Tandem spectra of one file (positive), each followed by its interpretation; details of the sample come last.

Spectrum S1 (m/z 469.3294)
{"ions": [[60.0745, 4], [66.9090, 4], [76.9951, 5], [89.0384, 4, "C7H5+"], [89.0598, 10], [90.9767, 10], [91.8904, 12], [91.8929, 7], [114.9967, 5], [128.9537, 7], [133.0860, 9], [133.1015, 11, "C10H13+"], [139.1149, 5], [187.0370, 100, "C9H8NaO3+"], [188.0408, 9], [297.0227, 5], [342.0925, 5], [469.3286, 18, "precursor"]]}
What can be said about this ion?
Tentative composition C28H46NaO4+. This spectrum alone may not be enough to confirm it. Confidence 0.58. RT = 415 s

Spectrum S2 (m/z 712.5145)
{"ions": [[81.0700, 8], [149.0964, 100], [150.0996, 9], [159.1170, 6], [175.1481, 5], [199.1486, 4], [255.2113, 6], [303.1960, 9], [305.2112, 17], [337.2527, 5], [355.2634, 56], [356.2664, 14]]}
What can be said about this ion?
Small ions: 159.1170 C12H15+, 149.0964 C10H13O+, 81.0700 C6H9+. RT = 418 s

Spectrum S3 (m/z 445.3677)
{"ions": [[57.0704, 7, "C4H9+"], [69.0703, 10, "C5H9+"], [81.0701, 7, "C6H9+"], [83.0857, 10, "C6H11+"], [110.1051, 5], [119.0859, 23, "C9H11+"], [135.0807, 8, "C9H11O+"], [164.0836, 28, "C10H12O2+•"], [165.0914, 100, "C10H13O2+"], [166.0941, 7], [203.1072, 6, "C13H15O2+"], [205.1230, 9, "C13H17O2+"], [222.0967, 6], [251.3056, 5], [343.9685, 5], [423.4677, 6], [428.3648, 38, "C29H48O2+•"], [441.1051, 5]]}
Best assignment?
C29H49O3+; most likely C29H48O3 as [M+H]+. No structure assigned. Class: Prenol lipids. Confidence 0.83. RT = 454 s.
Ranked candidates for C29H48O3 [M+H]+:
  Cc1c(C)c2c(c(C)c1O)CC(=O)C(C)(CCCC(C)CCCC(C)CCCC(C)C)O2, p=0.17
  Cc1c(C)c2c(c(C)c1O)CCC(C)(CCCC(C)CCCC(C)CCCC1(C)CO1)O2 (in silico), p=0.06
  not listed, p=0.77

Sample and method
Organism or sample type: Homo sapiens
Mass spectrometer: Q Exactive
Study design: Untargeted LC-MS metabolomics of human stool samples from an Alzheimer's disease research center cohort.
Run details: material: stool
Title: U19 Stanford ADRC Samples
Tags: metabolomics, stool samples
